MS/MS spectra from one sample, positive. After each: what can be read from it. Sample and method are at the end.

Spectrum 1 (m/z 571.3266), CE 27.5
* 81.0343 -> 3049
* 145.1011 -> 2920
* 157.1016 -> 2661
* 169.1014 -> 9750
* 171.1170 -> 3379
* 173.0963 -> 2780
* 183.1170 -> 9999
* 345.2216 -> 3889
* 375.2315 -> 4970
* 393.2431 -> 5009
Ion formula probably C33H47O8+.
Fragment ions: 393.2431 = C26H33O3+ (loss of C7H14O5) | 345.2216 = C25H29O+ | 183.1170 = C14H15+ | 173.0963 = C12H13O+ | 171.1170 = C13H15+ | 169.1014 = C13H13+ | 157.1016 = C12H13+ | 145.1011 = C11H13+ | 81.0343 = C5H5O+
Structure candidates for C33H46O8 [M+H]+, most likely first: CC(=O)OC1CC(OC(=O)C=C(C)C)C2(C)C3C(OCC13C)C(O)C1(C)C3=CCC(C4COC(=O)C4)C3(C)CCC12: 0.07 | CC=C(C)C(=O)OC1CC(OC(C)=O)C2(C)COC3C(O)C4(C)C5=CCC(C6COC(=O)C6)C5(C)CCC4C1(C)C32: 0.04 | CC=C(C)C(=O)OC1C2OCC3(C)C(OC(C)=O)CC(O)C(C)(C23)C2CCC3(C)C(=CCC3C3COC(=O)C3)C12C: 0.04 | other: 0.85

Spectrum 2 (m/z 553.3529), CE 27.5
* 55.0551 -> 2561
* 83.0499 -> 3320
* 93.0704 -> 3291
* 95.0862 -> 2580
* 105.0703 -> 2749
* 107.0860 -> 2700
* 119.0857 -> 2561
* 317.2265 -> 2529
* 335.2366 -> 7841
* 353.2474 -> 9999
Ion formula probably C34H49O6+.
Fragment ions: 353.2474 = C24H33O2+ | 317.2265 = C24H29+ | 119.0857 = C9H11+ | 107.0860 = C8H11+ | 105.0703 = C8H9+ | 95.0862 = C7H11+ | 93.0704 = C7H9+ | 83.0499 = C5H7O+ | 55.0551 = C4H7+

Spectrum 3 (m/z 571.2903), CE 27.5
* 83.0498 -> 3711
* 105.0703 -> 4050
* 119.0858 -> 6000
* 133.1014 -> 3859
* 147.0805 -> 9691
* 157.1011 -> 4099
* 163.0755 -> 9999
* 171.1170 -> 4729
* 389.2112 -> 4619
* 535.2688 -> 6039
Ion formula probably C32H43O9+.
Fragment ions: 535.2688 = C32H39O7+ (loss of 2 H2O) | 389.2112 = C26H29O3+ (loss of C6H14O6) | 171.1170 = C13H15+ | 163.0755 = C10H11O2+ | 157.1011 = C12H13+ | 147.0805 = C10H11O+ | 133.1014 = C10H13+ | 119.0858 = C9H11+ | 105.0703 = C8H9+ | 83.0498 = C5H7O+

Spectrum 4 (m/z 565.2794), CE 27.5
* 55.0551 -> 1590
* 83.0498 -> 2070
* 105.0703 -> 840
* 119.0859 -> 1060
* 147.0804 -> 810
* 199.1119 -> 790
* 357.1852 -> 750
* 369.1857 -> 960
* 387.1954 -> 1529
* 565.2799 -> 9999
Ion formula probably C33H41O8+.
Fragment ions: 565.2799 = precursor | 387.1954 = C26H27O3+ (loss of C7H14O5) | 369.1857 = C26H25O2+ (loss of C7H16O6) | 357.1852 = C25H25O2+ | 199.1119 = C14H15O+ | 147.0804 = C10H11O+ | 119.0859 = C9H11+ | 105.0703 = C8H9+ | 83.0498 = C5H7O+ | 55.0551 = C4H7+

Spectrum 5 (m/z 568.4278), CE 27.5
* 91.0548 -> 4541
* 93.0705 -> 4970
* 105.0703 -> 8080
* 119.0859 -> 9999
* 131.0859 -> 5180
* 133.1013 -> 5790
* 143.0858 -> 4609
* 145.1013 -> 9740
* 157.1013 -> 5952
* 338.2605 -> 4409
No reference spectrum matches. Ranked ion formulas (unconfirmed): C36H59NO2P+ (100% of fragment height). Fragments with one fitting formula: 157.1013 C12H13+, 145.1013 C11H13+, 143.0858 C11H11+, 133.1013 C10H13+, 131.0859 C10H11+, 119.0859 C9H11+, 105.0703 C8H9+, 93.0705 C7H9+, 91.0548 C7H7+.

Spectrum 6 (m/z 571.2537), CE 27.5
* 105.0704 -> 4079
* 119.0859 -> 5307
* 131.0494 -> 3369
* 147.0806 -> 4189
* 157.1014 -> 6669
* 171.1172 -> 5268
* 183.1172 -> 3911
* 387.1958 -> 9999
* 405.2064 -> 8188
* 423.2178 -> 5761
C31H39O10+; most likely C31H38O10 as [M+H]+. No structure assigned.
Fragment ions: 423.2178 = C26H31O5+ (loss of C5H8O5) | 405.2064 = C26H29O4+ (loss of C5H10O6) | 387.1958 = C26H27O3+ (loss of C5H12O7) | 183.1172 = C14H15+ | 171.1172 = C13H15+ | 157.1014 = C12H13+ | 147.0806 = C10H11O+ | 131.0494 = C9H7O+ | 119.0859 = C9H11+ | 105.0704 = C8H9+

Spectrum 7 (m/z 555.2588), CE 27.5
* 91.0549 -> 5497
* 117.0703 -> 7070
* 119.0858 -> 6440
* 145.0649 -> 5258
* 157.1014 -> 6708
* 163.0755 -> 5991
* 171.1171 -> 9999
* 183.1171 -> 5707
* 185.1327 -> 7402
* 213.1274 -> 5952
Ion formula probably C31H39O9+.
Fragment ions: 213.1274 = C15H17O+ | 185.1327 = C14H17+ | 183.1171 = C14H15+ | 171.1171 = C13H15+ | 163.0755 = C10H11O2+ | 157.1014 = C12H13+ | 145.0649 = C10H9O+ | 119.0858 = C9H11+ | 117.0703 = C9H9+ | 91.0549 = C7H7+

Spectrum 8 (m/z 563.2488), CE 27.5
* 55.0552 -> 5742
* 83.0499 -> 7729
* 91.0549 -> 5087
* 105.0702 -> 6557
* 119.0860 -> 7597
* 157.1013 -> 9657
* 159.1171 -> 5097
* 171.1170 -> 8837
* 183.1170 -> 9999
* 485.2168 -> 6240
C29H39O11+; most likely C29H38O11 as [M+H]+. No structure assigned.
Fragment ions: 485.2168 = C27H33O8+ (loss of C2H6O3) | 183.1170 = C14H15+ | 171.1170 = C13H15+ | 159.1171 = C12H15+ | 157.1013 = C12H13+ | 119.0860 = C9H11+ | 105.0702 = C8H9+ | 91.0549 = C7H7+ | 83.0499 = C5H7O+ | 55.0552 = C4H7+

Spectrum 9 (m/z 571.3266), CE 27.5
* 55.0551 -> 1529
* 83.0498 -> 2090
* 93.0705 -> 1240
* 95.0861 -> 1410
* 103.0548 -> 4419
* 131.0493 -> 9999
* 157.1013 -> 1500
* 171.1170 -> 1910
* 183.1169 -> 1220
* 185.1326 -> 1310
C33H47O8+; most likely C33H46O8 as [M+H]+. No structure assigned.
Fragment ions: 185.1326 = C14H17+ | 183.1169 = C14H15+ | 171.1170 = C13H15+ | 157.1013 = C12H13+ | 131.0493 = C9H7O+ | 103.0548 = C8H7+ | 95.0861 = C7H11+ | 93.0705 = C7H9+ | 83.0498 = C5H7O+ | 55.0551 = C4H7+

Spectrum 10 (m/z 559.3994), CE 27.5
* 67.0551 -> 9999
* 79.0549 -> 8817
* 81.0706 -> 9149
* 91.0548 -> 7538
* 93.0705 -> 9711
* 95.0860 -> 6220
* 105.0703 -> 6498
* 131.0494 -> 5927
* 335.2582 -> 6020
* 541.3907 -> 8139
Ion formula probably C34H55O6+.
Fragment ions: 541.3907 = C34H53O5+ (loss of H2O) | 335.2582 = C21H35O3+ | 131.0494 = C9H7O+ | 105.0703 = C8H9+ | 95.0860 = C7H11+ | 93.0705 = C7H9+ | 91.0548 = C7H7+ | 81.0706 = C6H9+ | 79.0549 = C6H7+ | 67.0551 = C5H7+

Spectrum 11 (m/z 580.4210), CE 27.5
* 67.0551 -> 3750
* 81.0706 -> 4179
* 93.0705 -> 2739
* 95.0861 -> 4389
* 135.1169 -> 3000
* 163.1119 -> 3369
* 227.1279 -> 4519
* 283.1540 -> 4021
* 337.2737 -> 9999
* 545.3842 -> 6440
Ion formula probably C33H58NO7+.
Fragment ions: 545.3842 = C33H53O6+ (loss of H2O + NH3) | 337.2737 = C21H37O3+ | 283.1540 = C15H23O5+ | 227.1279 = C12H19O4+ | 163.1119 = C11H15O+ | 135.1169 = C10H15+ | 95.0861 = C7H11+ | 93.0705 = C7H9+ | 81.0706 = C6H9+ | 67.0551 = C5H7+

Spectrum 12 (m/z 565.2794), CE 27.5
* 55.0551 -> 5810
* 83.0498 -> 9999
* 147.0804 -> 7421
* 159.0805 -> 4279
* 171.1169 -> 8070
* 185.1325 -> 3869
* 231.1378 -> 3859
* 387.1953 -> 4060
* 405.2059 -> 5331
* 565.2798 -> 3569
Tentatively 1-O-Deacetylohchinolide B, CC=C(C)C(=O)OC1C2OCC3(C)C(OC(C)=O)CC(O)C(C)(C23)C2CC(=O)OC3CC(c4ccoc4)C(C)=C3C12C or a related isomer (C33H42O9, [M+H-H2O]+).
Fragment ions: 565.2798 = precursor | 405.2059 = C26H29O4+ (loss of C7H12O4) | 387.1953 = C26H27O3+ (loss of C7H14O5) | 231.1378 = C15H19O2+ | 185.1325 = C14H17+ | 171.1169 = C13H15+ | 159.0805 = C11H11O+ | 147.0804 = C10H11O+ | 83.0498 = C5H7O+ | 55.0551 = C4H7+
Structure candidates for C33H42O9 [M+H-H2O]+, most likely first: 1-O-Deacetylohchinolide B, CC=C(C)C(=O)OC1C2OCC3(C)C(OC(C)=O)CC(O)C(C)(C23)C2CC(=O)OC3CC(c4ccoc4)C(C)=C3C12C: 0.12 | other: 0.88

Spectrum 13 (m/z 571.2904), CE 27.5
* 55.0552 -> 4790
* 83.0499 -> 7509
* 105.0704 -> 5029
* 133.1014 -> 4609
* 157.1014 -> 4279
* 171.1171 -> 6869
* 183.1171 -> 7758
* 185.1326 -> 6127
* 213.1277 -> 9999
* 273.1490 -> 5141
Ion formula probably C32H43O9+.
Fragment ions: 273.1490 = C17H21O3+ | 213.1277 = C15H17O+ | 185.1326 = C14H17+ | 183.1171 = C14H15+ | 171.1171 = C13H15+ | 157.1014 = C12H13+ | 133.1014 = C10H13+ | 105.0704 = C8H9+ | 83.0499 = C5H7O+ | 55.0552 = C4H7+

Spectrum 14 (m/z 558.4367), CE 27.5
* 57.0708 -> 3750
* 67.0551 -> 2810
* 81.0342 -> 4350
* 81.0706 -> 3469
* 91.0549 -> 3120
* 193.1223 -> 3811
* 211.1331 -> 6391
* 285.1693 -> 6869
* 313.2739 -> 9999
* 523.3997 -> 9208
Ion formula probably C31H60NO7+.
Fragment ions: 523.3997 = C31H55O6+ (loss of H2O + NH3) | 313.2739 = C19H37O3+ | 211.1331 = C12H19O3+ | 193.1223 = C12H17O2+ | 91.0549 = C7H7+ | 81.0706 = C6H9+ | 81.0342 = C5H5O+ | 67.0551 = C5H7+ | 57.0708 = C4H9+

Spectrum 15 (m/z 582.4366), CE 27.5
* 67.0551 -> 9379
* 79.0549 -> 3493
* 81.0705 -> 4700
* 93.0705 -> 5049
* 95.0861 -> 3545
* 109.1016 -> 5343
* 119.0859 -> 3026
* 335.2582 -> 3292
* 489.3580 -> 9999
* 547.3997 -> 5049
C33H60NO7+; most likely C33H56O7 as [M+NH4]+. No structure assigned.
Fragment ions: 547.3997 = C33H55O6+ (loss of H2O + NH3) | 489.3580 = C30H49O5+ (loss of C3H11NO2) | 335.2582 = C21H35O3+ | 119.0859 = C9H11+ | 109.1016 = C8H13+ | 95.0861 = C7H11+ | 93.0705 = C7H9+ | 81.0705 = C6H9+ | 79.0549 = C6H7+ | 67.0551 = C5H7+

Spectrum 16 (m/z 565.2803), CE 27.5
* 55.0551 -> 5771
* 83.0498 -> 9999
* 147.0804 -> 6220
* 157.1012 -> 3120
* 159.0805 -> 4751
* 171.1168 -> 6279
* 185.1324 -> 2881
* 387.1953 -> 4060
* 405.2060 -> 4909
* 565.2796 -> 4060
Tentatively 1-O-Deacetylohchinolide B, CC=C(C)C(=O)OC1C2OCC3(C)C(OC(C)=O)CC(O)C(C)(C23)C2CC(=O)OC3CC(c4ccoc4)C(C)=C3C12C or a related isomer (C33H42O9, [M+H-H2O]+).
Fragment ions: 565.2796 = precursor | 405.2060 = C26H29O4+ (loss of C7H12O4) | 387.1953 = C26H27O3+ (loss of C7H14O5) | 185.1324 = C14H17+ | 171.1168 = C13H15+ | 159.0805 = C11H11O+ | 157.1012 = C12H13+ | 147.0804 = C10H11O+ | 83.0498 = C5H7O+ | 55.0551 = C4H7+
Structure candidates for C33H42O9 [M+H-H2O]+, most likely first: 1-O-Deacetylohchinolide B, CC=C(C)C(=O)OC1C2OCC3(C)C(OC(C)=O)CC(O)C(C)(C23)C2CC(=O)OC3CC(c4ccoc4)C(C)=C3C12C: 0.12 | other: 0.88

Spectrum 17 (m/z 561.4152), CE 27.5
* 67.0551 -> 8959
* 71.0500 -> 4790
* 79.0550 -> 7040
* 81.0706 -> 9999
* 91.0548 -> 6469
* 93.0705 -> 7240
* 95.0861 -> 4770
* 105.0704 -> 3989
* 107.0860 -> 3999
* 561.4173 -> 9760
Ion formula probably C34H57O6+.
Fragment ions: 561.4173 = precursor | 107.0860 = C8H11+ | 105.0704 = C8H9+ | 95.0861 = C7H11+ | 93.0705 = C7H9+ | 91.0548 = C7H7+ | 81.0706 = C6H9+ | 79.0550 = C6H7+ | 71.0500 = C4H7O+ | 67.0551 = C5H7+

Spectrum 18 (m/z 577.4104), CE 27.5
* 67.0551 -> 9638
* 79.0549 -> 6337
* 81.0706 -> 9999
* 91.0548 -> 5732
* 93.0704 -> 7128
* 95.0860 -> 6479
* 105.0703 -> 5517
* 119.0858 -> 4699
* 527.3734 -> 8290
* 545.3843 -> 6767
C34H57O7+; most likely C34H56O7 as [M+H]+. No structure assigned.
Fragment ions: 545.3843 = C33H53O6+ (loss of CH4O) | 527.3734 = C33H51O5+ (loss of CH6O2) | 119.0858 = C9H11+ | 105.0703 = C8H9+ | 95.0860 = C7H11+ | 93.0704 = C7H9+ | 91.0548 = C7H7+ | 81.0706 = C6H9+ | 79.0549 = C6H7+ | 67.0551 = C5H7+

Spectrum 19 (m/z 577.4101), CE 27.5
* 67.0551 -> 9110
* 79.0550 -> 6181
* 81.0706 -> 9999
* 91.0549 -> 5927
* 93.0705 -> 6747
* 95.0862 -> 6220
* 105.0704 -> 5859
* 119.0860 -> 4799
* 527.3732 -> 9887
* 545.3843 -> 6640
C34H57O7+; most likely C34H56O7 as [M+H]+. No structure assigned.
Fragment ions: 545.3843 = C33H53O6+ (loss of CH4O) | 527.3732 = C33H51O5+ (loss of CH6O2) | 119.0860 = C9H11+ | 105.0704 = C8H9+ | 95.0862 = C7H11+ | 93.0705 = C7H9+ | 91.0549 = C7H7+ | 81.0706 = C6H9+ | 79.0550 = C6H7+ | 67.0551 = C5H7+

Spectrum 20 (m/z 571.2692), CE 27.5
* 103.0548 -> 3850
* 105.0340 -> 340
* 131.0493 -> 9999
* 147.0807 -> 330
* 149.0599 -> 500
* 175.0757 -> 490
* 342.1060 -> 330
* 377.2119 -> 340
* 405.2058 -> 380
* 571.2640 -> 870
Ion formula probably C35H39O7+. Class: Prenol lipids.
Fragment ions: 571.2640 = precursor | 175.0757 = C11H11O2+ | 149.0599 = C9H9O2+ | 131.0493 = C9H7O+ | 103.0548 = C8H7+

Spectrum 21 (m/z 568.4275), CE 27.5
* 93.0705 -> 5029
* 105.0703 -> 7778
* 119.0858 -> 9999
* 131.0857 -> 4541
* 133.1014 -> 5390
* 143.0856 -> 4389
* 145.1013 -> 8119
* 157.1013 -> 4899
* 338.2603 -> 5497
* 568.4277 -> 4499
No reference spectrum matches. Ranked ion formulas (unconfirmed): C36H59NO2P+ (100% of fragment height). Fragments with one fitting formula: 157.1013 C12H13+, 145.1013 C11H13+, 143.0856 C11H11+, 133.1014 C10H13+, 131.0857 C10H11+, 119.0858 C9H11+, 105.0703 C8H9+, 93.0705 C7H9+.

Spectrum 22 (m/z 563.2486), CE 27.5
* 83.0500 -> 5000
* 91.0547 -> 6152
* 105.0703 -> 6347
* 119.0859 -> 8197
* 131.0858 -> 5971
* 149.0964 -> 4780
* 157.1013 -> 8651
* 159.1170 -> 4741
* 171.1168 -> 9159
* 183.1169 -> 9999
C29H39O11+; most likely C29H38O11 as [M+H]+. No structure assigned.
Fragment ions: 183.1169 = C14H15+ | 171.1168 = C13H15+ | 159.1170 = C12H15+ | 157.1013 = C12H13+ | 149.0964 = C10H13O+ | 131.0858 = C10H11+ | 119.0859 = C9H11+ | 105.0703 = C8H9+ | 91.0547 = C7H7+ | 83.0500 = C5H7O+

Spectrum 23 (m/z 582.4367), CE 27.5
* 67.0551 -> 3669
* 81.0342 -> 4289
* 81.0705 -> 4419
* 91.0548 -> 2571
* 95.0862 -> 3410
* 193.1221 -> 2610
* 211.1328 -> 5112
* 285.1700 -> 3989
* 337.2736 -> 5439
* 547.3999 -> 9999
Ion formula probably C33H60NO7+.
Fragment ions: 547.3999 = C33H55O6+ (loss of H2O + NH3) | 337.2736 = C21H37O3+ | 285.1700 = C15H25O5+ | 211.1328 = C12H19O3+ | 193.1221 = C12H17O2+ | 95.0862 = C7H11+ | 91.0548 = C7H7+ | 81.0705 = C6H9+ | 81.0342 = C5H5O+ | 67.0551 = C5H7+

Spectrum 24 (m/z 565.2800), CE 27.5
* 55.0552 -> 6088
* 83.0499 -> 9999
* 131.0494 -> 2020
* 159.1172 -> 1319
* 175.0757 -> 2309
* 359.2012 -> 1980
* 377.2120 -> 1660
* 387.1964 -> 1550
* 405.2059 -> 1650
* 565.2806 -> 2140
Tentatively 1-O-Deacetylohchinolide B, CC=C(C)C(=O)OC1C2OCC3(C)C(OC(C)=O)CC(O)C(C)(C23)C2CC(=O)OC3CC(c4ccoc4)C(C)=C3C12C or a related isomer (C33H42O9, [M+H-H2O]+).
Fragment ions: 565.2806 = precursor | 405.2059 = C26H29O4+ (loss of C7H12O4) | 387.1964 = C26H27O3+ (loss of C7H14O5) | 377.2120 = C25H29O3+ (loss of C8H12O5) | 359.2012 = C25H27O2+ | 175.0757 = C11H11O2+ | 159.1172 = C12H15+ | 131.0494 = C9H7O+ | 83.0499 = C5H7O+ | 55.0552 = C4H7+
Structure candidates for C33H42O9 [M+H-H2O]+, most likely first: 1-O-Deacetylohchinolide B, CC=C(C)C(=O)OC1C2OCC3(C)C(OC(C)=O)CC(O)C(C)(C23)C2CC(=O)OC3CC(c4ccoc4)C(C)=C3C12C: 0.12 | other: 0.88

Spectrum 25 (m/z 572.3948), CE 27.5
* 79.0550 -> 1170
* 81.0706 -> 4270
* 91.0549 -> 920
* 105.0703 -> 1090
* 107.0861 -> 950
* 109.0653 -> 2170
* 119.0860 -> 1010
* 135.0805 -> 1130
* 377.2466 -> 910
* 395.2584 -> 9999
C34H54NO6+; most likely C34H50O6 as [M+NH4]+. No structure assigned.
Fragment ions: 395.2584 = C26H35O3+ (loss of C8H19NO3) | 135.0805 = C9H11O+ | 119.0860 = C9H11+ | 109.0653 = C7H9O+ | 107.0861 = C8H11+ | 105.0703 = C8H9+ | 91.0549 = C7H7+ | 81.0706 = C6H9+ | 79.0550 = C6H7+

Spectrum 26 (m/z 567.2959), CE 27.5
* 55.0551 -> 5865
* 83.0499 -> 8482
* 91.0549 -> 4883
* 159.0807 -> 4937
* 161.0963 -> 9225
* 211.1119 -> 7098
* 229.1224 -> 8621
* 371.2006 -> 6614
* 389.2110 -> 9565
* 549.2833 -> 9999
C33H43O8+; most likely C33H42O8 as [M+H]+. No structure assigned.
Fragment ions: 389.2110 = C26H29O3+ (loss of C7H14O5) | 371.2006 = C26H27O2+ (loss of C7H16O6) | 229.1224 = C15H17O2+ | 211.1119 = C15H15O+ | 161.0963 = C11H13O+ | 159.0807 = C11H11O+ | 91.0549 = C7H7+ | 83.0499 = C5H7O+ | 55.0551 = C4H7+

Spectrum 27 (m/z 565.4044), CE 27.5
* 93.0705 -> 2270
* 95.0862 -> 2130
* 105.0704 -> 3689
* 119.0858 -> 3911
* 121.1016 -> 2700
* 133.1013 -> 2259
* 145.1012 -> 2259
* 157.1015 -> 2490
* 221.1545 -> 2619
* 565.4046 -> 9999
Tentatively CC(C#CC1=C(C)CC(O)CC1(C)C)=CC=CC(C)=CC=CC=C(C)C=CC=C(C)C#CC1C(C)=CC(O)CC1(C)C or a related isomer (C40H52O2, [M+H]+). Class: Prenol lipids.
Fragment ions: 565.4046 = precursor | 221.1545 = C14H21O2+ | 157.1015 = C12H13+ | 145.1012 = C11H13+ | 133.1013 = C10H13+ | 121.1016 = C9H13+ | 119.0858 = C9H11+ | 105.0704 = C8H9+ | 95.0862 = C7H11+ | 93.0705 = C7H9+
Structure candidates, most likely first: violaxanthin, CC(C=CC=C(C)C=CC12OC1(C)CC(O)CC2(C)C)=CC=CC=C(C)C=CC=C(C)C=CC12OC1(C)CC(O)CC2(C)C as [M+H-2H2O]+: 0.05 | CC(C#CC1=C(C)CC(O)CC1(C)C)=CC=CC(C)=CC=CC=C(C)C=CC=C(C)C#CC1C(C)=CC(O)CC1(C)C as [M+H]+: 0.05 | other: 0.90

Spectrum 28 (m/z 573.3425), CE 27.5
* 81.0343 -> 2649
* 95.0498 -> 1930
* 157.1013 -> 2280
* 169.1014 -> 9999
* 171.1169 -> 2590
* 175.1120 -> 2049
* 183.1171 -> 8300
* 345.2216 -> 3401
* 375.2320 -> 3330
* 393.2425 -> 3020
Ion formula probably C33H49O8+.
Fragment ions: 393.2425 = C26H33O3+ (loss of C7H16O5) | 183.1171 = C14H15+ | 175.1120 = C12H15O+ | 171.1169 = C13H15+ | 169.1014 = C13H13+ | 157.1013 = C12H13+ | 95.0498 = C6H7O+ | 81.0343 = C5H5O+

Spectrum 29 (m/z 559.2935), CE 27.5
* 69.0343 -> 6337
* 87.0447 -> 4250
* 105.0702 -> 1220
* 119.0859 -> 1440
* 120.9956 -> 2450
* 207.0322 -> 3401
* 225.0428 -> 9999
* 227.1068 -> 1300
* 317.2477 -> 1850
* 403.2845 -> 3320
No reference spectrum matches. Formula: undetermined. Fragments with one fitting formula: 119.0859 C9H11+, 105.0702 C8H9+, 87.0447 C4H7O2+.

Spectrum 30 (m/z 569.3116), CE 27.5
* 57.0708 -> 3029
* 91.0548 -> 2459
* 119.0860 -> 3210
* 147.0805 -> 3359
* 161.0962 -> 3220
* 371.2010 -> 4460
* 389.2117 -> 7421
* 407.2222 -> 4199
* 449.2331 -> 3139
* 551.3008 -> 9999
Ion formula probably C33H45O8+.
Fragment ions: 551.3008 = C33H43O7+ (loss of H2O) | 449.2331 = C28H33O5+ (loss of C5H12O3) | 407.2222 = C26H31O4+ (loss of C7H14O4) | 389.2117 = C26H29O3+ (loss of C7H16O5) | 161.0962 = C11H13O+ | 147.0805 = C10H11O+ | 119.0860 = C9H11+ | 91.0548 = C7H7+ | 57.0708 = C4H9+
Structure candidates for C33H44O8 [M+H]+, most likely first: CC=C(C)C(=O)OC1CC(OC(C)=O)C2(C)COC3C(O)C4(C)C5=C(C)C(c6ccoc6)CC5OCCC4C1(C)C32: 0.14 | other: 0.86

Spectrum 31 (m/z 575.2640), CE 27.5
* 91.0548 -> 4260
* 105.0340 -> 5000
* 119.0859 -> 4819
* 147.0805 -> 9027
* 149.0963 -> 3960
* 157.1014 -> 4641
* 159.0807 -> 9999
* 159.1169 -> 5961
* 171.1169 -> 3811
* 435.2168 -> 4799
Ion formula probably C34H39O8+.
Fragment ions: 435.2168 = C27H31O5+ (loss of C7H8O3) | 171.1169 = C13H15+ | 159.1169 = C12H15+ | 159.0807 = C11H11O+ | 157.1014 = C12H13+ | 149.0963 = C10H13O+ | 147.0805 = C10H11O+ | 119.0859 = C9H11+ | 105.0340 = C7H5O+ | 91.0548 = C7H7+

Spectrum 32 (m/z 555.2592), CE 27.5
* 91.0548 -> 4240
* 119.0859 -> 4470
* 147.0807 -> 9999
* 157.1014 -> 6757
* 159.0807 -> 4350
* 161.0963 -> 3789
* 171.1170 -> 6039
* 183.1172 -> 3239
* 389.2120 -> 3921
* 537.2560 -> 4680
C31H39O9+; most likely C31H38O9 as [M+H]+. No structure assigned.
Fragment ions: 389.2120 = C26H29O3+ (loss of C5H10O6) | 183.1172 = C14H15+ | 171.1170 = C13H15+ | 161.0963 = C11H13O+ | 159.0807 = C11H11O+ | 157.1014 = C12H13+ | 147.0807 = C10H11O+ | 119.0859 = C9H11+ | 91.0548 = C7H7+

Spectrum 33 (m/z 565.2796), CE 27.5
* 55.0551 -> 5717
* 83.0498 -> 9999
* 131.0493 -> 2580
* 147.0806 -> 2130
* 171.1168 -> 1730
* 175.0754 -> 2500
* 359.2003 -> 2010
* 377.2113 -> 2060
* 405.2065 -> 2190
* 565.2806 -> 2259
Tentatively 1-O-Deacetylohchinolide B, CC=C(C)C(=O)OC1C2OCC3(C)C(OC(C)=O)CC(O)C(C)(C23)C2CC(=O)OC3CC(c4ccoc4)C(C)=C3C12C or a related isomer (C33H42O9, [M+H-H2O]+).
Fragment ions: 565.2806 = precursor | 405.2065 = C26H29O4+ (loss of C7H12O4) | 377.2113 = C25H29O3+ (loss of C8H12O5) | 175.0754 = C11H11O2+ | 171.1168 = C13H15+ | 147.0806 = C10H11O+ | 131.0493 = C9H7O+ | 83.0498 = C5H7O+ | 55.0551 = C4H7+
Structure candidates for C33H42O9 [M+H-H2O]+, most likely first: 1-O-Deacetylohchinolide B, CC=C(C)C(=O)OC1C2OCC3(C)C(OC(C)=O)CC(O)C(C)(C23)C2CC(=O)OC3CC(c4ccoc4)C(C)=C3C12C: 0.12 | other: 0.88

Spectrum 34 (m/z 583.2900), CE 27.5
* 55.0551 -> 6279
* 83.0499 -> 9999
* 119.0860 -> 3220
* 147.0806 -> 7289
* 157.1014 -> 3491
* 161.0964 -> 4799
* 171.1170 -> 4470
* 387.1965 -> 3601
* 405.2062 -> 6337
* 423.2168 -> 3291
Tentatively 1-O-Deacetylohchinolide B, CC=C(C)C(=O)OC1C2OCC3(C)C(OC(C)=O)CC(O)C(C)(C23)C2CC(=O)OC3CC(c4ccoc4)C(C)=C3C12C or a related isomer (C33H42O9, [M+H]+).
Fragment ions: 423.2168 = C26H31O5+ (loss of C7H12O4) | 405.2062 = C26H29O4+ (loss of C7H14O5) | 387.1965 = C26H27O3+ (loss of C7H16O6) | 171.1170 = C13H15+ | 161.0964 = C11H13O+ | 157.1014 = C12H13+ | 147.0806 = C10H11O+ | 119.0860 = C9H11+ | 83.0499 = C5H7O+ | 55.0551 = C4H7+

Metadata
Study organism: Melia azedarach
Instrument: Q Exactive
Data set: Reference metabolome of Melia azedarach, several tissues, redundant spectra removed
